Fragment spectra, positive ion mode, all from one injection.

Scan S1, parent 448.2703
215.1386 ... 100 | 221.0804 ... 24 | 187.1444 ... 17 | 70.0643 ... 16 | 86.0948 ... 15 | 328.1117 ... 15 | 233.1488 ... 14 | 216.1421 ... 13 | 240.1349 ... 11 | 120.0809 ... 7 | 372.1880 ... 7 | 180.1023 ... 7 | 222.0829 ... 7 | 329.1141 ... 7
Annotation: Low-mass fragments fit 120.0809 C8H10N+, 70.0643 C4H8N+. Possible markers: 70.0643 (proline immonium). Eluted at 3.2 min.

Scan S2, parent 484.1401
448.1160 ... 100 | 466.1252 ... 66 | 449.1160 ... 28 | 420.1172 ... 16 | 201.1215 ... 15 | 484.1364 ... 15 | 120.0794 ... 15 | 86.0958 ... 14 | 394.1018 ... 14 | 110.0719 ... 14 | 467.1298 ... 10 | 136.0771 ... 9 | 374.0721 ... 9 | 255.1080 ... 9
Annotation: Mass differences fit CH2O2 + H2O to 420.1172. Low-mass fragments fit 120.0794 C8H10N+, 86.0958 C5H12N+. Eluted at 3.3 min.

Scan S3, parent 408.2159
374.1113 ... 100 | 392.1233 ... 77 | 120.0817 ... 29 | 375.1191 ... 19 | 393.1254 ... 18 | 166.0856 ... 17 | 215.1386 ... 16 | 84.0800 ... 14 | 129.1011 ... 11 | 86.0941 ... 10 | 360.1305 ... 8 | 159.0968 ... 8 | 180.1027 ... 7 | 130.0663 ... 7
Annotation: Best ion formula, uncertain: C20H30N3O6+. Much of the strong signal is not assigned to this ion. Eluted at 3.3 min.

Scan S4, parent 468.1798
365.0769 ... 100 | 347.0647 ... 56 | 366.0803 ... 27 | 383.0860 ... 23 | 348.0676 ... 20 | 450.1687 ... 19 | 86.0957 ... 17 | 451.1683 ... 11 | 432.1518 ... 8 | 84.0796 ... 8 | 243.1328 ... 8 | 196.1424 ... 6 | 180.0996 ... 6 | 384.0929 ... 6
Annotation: Low-mass fragments fit 86.0957 C5H12N+, 84.0796 C5H10N+. Possible markers: 86.0957 (leucine or isoleucine immonium). Eluted at 3.3 min.

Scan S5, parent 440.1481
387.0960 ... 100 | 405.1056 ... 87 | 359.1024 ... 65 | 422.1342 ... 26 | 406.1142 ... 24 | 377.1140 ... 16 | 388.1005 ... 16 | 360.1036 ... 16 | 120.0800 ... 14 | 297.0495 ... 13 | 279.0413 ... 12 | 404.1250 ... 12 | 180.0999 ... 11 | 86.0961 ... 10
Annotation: C22H22N3O7+; most likely C22H21N3O7 as [M+H]+. No structure assigned. Eluted at 3.3 min.

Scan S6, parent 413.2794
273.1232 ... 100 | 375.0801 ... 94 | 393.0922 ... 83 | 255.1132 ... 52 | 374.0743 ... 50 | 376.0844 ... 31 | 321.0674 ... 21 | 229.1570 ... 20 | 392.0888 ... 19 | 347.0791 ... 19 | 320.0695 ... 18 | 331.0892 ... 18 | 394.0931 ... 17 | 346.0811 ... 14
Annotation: Unknown. Eluted at 3.4 min.

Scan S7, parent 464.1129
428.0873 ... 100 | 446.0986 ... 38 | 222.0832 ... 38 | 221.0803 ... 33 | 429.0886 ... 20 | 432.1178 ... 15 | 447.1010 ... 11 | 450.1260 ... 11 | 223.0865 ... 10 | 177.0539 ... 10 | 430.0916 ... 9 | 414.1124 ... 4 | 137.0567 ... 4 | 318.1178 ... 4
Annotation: Candidate ion formulas, none certain: C20H19FN3O9+ 0.21. Mass differences fit 2 H2O to 428.0873. Eluted at 3.5 min.

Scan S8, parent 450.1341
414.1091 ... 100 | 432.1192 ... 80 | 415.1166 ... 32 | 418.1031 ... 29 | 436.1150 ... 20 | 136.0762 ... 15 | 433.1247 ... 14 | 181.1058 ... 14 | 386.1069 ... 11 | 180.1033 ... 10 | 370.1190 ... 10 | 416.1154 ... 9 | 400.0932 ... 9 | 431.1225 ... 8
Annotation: Mass differences fit H2O to 432.1192, CH4O to 418.1031. Eluted at 3.6 min.

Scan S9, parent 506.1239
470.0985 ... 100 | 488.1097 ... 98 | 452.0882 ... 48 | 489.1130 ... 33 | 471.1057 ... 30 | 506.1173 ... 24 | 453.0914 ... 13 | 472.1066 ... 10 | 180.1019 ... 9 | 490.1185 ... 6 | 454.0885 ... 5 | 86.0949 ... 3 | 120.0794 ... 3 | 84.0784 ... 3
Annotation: Candidate ion formulas, none certain: C28H21NNaO7+ 0.73; C23H25NO10P+ 0.27. The first would be C28H21NO7 as [M+Na]+. Eluted at 3.6 min.

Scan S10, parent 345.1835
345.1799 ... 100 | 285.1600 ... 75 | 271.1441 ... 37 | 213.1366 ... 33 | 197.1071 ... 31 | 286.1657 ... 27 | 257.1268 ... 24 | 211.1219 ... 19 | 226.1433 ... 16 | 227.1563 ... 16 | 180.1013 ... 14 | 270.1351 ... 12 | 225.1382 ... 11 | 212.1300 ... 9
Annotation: Assigned ions: 257.1268 C15H17N2O2+, 226.1433 C12H20NO3+, 213.1366 C14H17N2+, 211.1219 C14H15N2+, 197.1071 C13H13N2+, 180.1013 C10H14NO2+. Ion formula C19H25N2O4+; adduct and structure open. Eluted at 3.7 min.

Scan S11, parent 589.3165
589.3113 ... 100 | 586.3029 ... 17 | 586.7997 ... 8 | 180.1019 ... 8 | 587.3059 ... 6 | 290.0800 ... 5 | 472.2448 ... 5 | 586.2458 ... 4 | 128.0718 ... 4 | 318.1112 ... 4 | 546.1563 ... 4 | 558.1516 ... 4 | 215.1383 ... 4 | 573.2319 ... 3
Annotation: Unknown. Eluted at 3.7 min.

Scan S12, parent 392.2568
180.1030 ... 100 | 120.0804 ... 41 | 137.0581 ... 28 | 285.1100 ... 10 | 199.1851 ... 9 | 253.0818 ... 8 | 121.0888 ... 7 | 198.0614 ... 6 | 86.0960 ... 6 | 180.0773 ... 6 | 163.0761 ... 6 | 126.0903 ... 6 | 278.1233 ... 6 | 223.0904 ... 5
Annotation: Ion formula C21H34N3O4+; adduct and structure open. A better scan would help confirm this. Eluted at 3.8 min.

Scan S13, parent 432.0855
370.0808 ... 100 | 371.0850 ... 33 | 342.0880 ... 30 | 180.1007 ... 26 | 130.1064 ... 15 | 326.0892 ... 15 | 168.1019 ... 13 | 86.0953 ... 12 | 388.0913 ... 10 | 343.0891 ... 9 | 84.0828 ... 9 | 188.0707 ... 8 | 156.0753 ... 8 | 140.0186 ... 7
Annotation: Mass differences fit CO2 to 388.0913. Low-mass fragments fit 156.0753 C6H10N3O2+, 86.0953 C5H12N+. Eluted at 3.9 min.

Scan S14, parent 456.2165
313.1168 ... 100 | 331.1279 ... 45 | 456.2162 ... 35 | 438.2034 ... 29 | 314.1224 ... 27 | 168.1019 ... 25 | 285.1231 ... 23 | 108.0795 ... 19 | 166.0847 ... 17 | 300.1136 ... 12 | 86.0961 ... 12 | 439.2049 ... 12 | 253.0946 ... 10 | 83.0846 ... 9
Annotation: Peaks explained: 331.1279 C17H19N2O5+, 313.1168 C17H17N2O4+. C24H30N3O6+; most likely C24H29N3O6 as [M+H]+. No structure assigned. Eluted at 3.9 min.

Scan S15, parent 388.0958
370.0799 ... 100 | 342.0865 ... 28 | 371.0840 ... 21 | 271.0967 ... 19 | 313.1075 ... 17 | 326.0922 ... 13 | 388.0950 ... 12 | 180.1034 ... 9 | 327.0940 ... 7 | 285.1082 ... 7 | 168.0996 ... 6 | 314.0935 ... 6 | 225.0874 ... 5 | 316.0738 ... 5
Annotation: Best ion formula, uncertain: C21H14N3O5+. Eluted at 3.9 min.

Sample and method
Species: Homo sapiens
Instrument: maXis
Preparation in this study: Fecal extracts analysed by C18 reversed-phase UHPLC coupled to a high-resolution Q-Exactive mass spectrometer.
Clinical group: Crohn's disease
Material: feces
Dataset: IBD Severity Part 2 Human Samples
